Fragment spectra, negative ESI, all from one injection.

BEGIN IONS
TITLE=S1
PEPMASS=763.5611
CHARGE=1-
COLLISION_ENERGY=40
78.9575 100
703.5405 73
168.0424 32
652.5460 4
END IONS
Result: Peaks explained: 703.5405 C38H76N2O7P-, 168.0424 C4H11NO4P-. Ion formula probably C40H80N2O9P-. Observed at 348 s.

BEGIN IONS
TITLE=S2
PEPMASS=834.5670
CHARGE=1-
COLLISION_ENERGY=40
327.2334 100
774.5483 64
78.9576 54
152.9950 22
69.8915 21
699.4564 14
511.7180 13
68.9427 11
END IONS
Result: Main product ions: 327.2334 C22H31O2-, 152.9950 C3H6O5P-. Likely formula C46H80NO7P ([M+HCOO]-, ion C47H81NO9P-). Observed at 351 s.

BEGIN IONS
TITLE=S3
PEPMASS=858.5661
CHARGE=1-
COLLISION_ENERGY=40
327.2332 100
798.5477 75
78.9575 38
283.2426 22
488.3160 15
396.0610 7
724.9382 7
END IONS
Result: Peaks explained: 327.2332 C22H31O2-, 283.2426 C21H31-. Likely the lipid PC O-40:9 (C48H80NO7P, [M+HCOO]-). Observed at 355 s.

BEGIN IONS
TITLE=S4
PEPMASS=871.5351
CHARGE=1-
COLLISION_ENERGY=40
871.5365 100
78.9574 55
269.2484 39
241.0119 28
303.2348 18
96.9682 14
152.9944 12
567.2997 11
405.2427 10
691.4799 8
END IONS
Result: Composition C46H80O13P-; not identified further. Observed at 357 s.

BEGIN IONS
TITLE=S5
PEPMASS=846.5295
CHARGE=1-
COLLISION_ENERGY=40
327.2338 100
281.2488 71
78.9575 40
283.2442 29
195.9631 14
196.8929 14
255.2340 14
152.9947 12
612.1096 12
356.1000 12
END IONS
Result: A weak lead: PE 40:8, C45H74NO8P, [M+CH3COO]-. Another ion of the same compound would help confirm this. Observed at 357 s.

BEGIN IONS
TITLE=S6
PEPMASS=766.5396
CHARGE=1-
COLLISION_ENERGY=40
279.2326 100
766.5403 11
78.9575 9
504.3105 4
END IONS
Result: Likely formula C43H78NO8P ([M-H]-, ion C43H77NO8P-). Observed at 360 s.
Structure candidates, most likely first: CCCCCC=CCC=CCCCCCCCC(=O)OCC(COP(=O)(O)OCCN(C)C)OC(=O)CCCCCCCC=CCC=CCCCCC as [M-H]- (20%); CCCCCC=CCC=CCCCCCCCC(=O)OCC(OC(=O)CCCCCCCC=CCC=CCCCCC)OP(=O)(O)OCC[N+](C)(C)C as [M-H]- (4%); something else (76%)

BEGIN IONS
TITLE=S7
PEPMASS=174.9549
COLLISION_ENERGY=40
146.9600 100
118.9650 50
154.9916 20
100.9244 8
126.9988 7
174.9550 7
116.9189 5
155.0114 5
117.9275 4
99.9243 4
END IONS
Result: Reads as inorganic or metal-containing ion. Observed at 360 s.

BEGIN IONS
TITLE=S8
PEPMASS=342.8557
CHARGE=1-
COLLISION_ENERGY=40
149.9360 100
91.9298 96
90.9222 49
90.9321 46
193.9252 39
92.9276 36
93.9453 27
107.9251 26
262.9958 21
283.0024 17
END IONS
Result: Reads as inorganic or metal-containing ion. Observed at 365 s.

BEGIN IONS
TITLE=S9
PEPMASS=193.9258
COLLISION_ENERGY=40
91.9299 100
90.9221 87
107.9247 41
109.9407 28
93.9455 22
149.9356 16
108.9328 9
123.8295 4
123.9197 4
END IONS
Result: Reads as inorganic or metal-containing ion. Observed at 367 s.

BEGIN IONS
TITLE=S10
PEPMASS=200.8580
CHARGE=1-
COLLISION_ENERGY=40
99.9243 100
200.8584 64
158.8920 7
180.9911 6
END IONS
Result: Reads as inorganic or metal-containing ion. Observed at 367 s.

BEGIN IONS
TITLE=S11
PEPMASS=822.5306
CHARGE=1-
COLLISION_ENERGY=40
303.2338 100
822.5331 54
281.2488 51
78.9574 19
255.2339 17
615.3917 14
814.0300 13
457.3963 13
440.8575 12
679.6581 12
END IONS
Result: Ion formula probably C45H77NO10P-. Observed at 371 s.

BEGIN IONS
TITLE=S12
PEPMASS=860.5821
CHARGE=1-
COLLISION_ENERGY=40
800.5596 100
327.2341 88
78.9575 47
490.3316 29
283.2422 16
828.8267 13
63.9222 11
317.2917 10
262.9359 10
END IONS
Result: Neutral losses: C2H4O2 to 800.5596. Lipid PC O-40:8 (C48H82NO7P, [M+HCOO]-); chains and positions are not fixed. Observed at 371 s.

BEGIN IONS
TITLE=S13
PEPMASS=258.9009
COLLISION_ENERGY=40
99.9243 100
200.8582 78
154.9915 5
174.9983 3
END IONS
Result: Reads as inorganic or metal-containing ion. Observed at 375 s.

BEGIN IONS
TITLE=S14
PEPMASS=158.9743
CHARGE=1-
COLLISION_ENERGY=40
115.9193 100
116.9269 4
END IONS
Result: Reads as inorganic or metal-containing ion. Observed at 376 s.

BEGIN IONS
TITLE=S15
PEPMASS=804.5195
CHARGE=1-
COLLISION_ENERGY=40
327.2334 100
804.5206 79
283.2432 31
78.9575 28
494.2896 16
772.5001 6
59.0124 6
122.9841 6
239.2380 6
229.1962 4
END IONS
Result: [M-H]- of C45H76NO9P; a weak lead is CCC=CCC=CCC=CCC=CCC=CCC=CCCC(=O)OC(COC(=O)CCCCCCCCCCCCCCC)COP(=O)(O)OCC(N)C(C)=O or something close to it. Observed at 377 s.
Structure candidates for C45H76NO9P [M-H]-, most likely first: CCC=CCC=CCC=CCC=CCC=CCC=CCCC(=O)OC(COC(=O)CCCCCCCCCCCCCCC)COP(=O)(O)OCC(N)C(C)=O (14%); CCC=CCC=CCC=CCC=CCC=CCC=CCCC(=O)OCC(COP(=O)(O)OCCNC(=O)CCCCCCCCCCCCCCC)OC(C)=O (10%); something else (76%)

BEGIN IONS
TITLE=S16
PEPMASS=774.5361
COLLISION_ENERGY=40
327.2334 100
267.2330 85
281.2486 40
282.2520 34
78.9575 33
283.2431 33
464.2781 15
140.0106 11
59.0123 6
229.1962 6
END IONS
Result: Ion formula probably C42H78O10P-. The spectrum may be mixed. Observed at 377 s.

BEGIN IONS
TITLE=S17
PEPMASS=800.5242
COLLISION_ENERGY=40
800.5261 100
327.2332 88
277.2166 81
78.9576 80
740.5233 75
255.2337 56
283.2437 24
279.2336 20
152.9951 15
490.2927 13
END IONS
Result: Likely formula C46H76NO8P ([M-H]-, ion C46H75NO8P-). The spectrum may be mixed. Observed at 379 s.

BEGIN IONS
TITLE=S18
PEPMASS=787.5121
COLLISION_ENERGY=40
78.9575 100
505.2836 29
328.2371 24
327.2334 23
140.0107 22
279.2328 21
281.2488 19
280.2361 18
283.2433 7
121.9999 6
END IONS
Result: Composition C45H73NO8P-; not identified further. What was isolated is the M+1 isotope of that ion. Observed at 380 s.

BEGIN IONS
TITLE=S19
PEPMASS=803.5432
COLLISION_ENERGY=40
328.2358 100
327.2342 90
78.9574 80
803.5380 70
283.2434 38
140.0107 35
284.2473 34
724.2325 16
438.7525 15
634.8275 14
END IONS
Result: Ion formula probably C46H77NO8P-. What was isolated is the M+1 isotope of that ion. Observed at 380 s.

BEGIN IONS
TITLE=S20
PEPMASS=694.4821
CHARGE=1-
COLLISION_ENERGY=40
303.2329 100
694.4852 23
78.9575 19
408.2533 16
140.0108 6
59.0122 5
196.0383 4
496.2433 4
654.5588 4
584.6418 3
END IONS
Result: Likely the lipid PE 34:3 (C39H72NO8P, [M-H-H2O]-). Another ion of the same compound would help confirm this. Observed at 380 s.

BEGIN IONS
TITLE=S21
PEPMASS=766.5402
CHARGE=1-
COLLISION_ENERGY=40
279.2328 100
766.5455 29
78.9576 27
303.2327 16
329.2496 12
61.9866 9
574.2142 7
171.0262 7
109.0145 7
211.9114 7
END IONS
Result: Fragment formulas: 303.2327 C20H31O2-, 279.2328 C18H31O2-, 109.0145 C2H5O5-. Likely formula C43H78NO8P ([M-H]-, ion C43H77NO8P-). Observed at 380 s.

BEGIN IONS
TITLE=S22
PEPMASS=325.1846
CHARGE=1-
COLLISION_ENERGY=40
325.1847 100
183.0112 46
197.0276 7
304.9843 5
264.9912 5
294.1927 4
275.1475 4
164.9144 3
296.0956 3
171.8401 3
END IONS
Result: Likely formula C18H30O3S ([M-H]-, ion C18H29O3S-). Class: Benzene and substituted derivatives. This scan alone may not settle the call. Observed at 381 s.
Structure candidates for C18H30O3S [M-H]-, most likely first: Dodecylbenzenesulfonic acid, CCCCCCCCCCCCc1ccc(S(=O)(=O)O)cc1 (26%); 2-dodecylbenzenesulfonic acid, CCCCCCCCCCCCc1ccccc1S(=O)(=O)O (9%); 4-dodecan-3-ylbenzenesulfonic acid, CCCCCCCCCC(CC)c1ccc(S(=O)(=O)O)cc1 (7%); something else (58%)

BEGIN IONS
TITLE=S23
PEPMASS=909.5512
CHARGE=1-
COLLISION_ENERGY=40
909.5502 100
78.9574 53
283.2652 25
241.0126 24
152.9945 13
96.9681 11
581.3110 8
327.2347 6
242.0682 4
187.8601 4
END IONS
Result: Composition C49H82O13P-; not identified further. This scan alone may not settle the call. Observed at 382 s.

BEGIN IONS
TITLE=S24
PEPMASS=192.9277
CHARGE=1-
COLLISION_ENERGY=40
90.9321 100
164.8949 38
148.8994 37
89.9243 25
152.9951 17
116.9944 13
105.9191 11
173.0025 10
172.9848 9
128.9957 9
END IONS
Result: Reads as inorganic or metal-containing ion. Observed at 383 s.

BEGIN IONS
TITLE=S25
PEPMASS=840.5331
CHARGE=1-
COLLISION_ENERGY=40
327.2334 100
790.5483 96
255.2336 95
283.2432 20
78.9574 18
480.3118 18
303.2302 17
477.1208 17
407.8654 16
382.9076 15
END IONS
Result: Assigned ions: 327.2334 C22H31O2-, 283.2432 C21H31-, 255.2336 C16H31O2-. Ion formula probably C46H80ClNO8P-. Observed at 384 s.

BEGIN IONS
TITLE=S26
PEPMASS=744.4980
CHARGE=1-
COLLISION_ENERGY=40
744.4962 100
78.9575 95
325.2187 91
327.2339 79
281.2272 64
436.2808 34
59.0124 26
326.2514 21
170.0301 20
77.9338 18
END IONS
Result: Composition C43H71NO7P-; not identified further. Observed at 394 s.

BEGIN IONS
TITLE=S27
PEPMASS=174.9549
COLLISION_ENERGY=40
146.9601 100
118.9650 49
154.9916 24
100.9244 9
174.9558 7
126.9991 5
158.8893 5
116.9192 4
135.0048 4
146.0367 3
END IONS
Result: Reads as inorganic or metal-containing ion. Observed at 398 s.

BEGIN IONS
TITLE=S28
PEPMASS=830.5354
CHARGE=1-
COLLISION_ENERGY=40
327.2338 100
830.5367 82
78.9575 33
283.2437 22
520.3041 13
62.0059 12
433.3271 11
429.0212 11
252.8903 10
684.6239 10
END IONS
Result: [M-H]- of C47H78NO9P; a weak lead is CCC=CCC=CCC=CCC=CCC=CCC=CCCC(=O)OCC(COP(=O)(O)OCCNC(=O)CCCCC)OC(=O)CCCCCCCC=CCCCC or something close to it. Observed at 401 s.
Structure candidates for C47H78NO9P [M-H]-, most likely first: CCC=CCC=CCC=CCC=CCC=CCC=CCCC(=O)OC(COC(=O)CCC=CCCCCCCCCCCCCC)COP(=O)(O)OCC(N)C(C)=O (11%); CCC=CCC=CCC=CCC=CCC=CCC=CCCC(=O)OCC(COP(=O)(O)OCCNC(=O)CCCCCCCC=CCCCCCCCC)OC(C)=O (10%); CCC=CCC=CCC=CCC=CCC=CCC=CCCC(=O)OC(COC(C)=O)COP(=O)(O)OCCNC(=O)CCCCCCCC=CCCCCCCCC (10%); CCC=CCC=CCC=CCC=CCC=CCC=CCCC(=O)OCC(COP(=O)(O)OCCNC(=O)CCCCC)OC(=O)CCCCCCCC=CCCCC (4%); CCC=CCC=CCC=CCC=CCC=CCC=CCCC(=O)OC(COC(=O)CCCCCCCC=CCCCC)COP(=O)(O)OCCNC(=O)CCCCC (4%); something else (61%)

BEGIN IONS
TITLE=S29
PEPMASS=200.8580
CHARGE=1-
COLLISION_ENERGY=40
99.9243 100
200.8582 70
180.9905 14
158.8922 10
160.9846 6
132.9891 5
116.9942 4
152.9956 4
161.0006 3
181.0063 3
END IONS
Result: Reads as inorganic or metal-containing ion. Observed at 403 s.

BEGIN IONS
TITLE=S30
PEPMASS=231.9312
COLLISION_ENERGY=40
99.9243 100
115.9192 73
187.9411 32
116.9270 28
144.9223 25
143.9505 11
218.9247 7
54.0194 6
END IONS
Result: Reads as inorganic or metal-containing ion. Observed at 406 s.

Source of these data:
Sample origin: Mus musculus
MS platform: Thermo Q Exactive Plus Orbitrap
Preparation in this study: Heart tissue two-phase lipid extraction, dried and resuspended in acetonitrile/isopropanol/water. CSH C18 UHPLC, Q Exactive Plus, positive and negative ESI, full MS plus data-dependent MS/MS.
Treatment: transverse aortic constriction
Material: heart
Method: negative ion mode, reversed phase C18
Genotype: Fgf21 floxed control (wild type)
Time: 2 weeks post-surgery
Study: Lipidomic signatures of hepato-cardiac FGF21 signaling in pressure overload- induced cardiac hypertrophy
Repository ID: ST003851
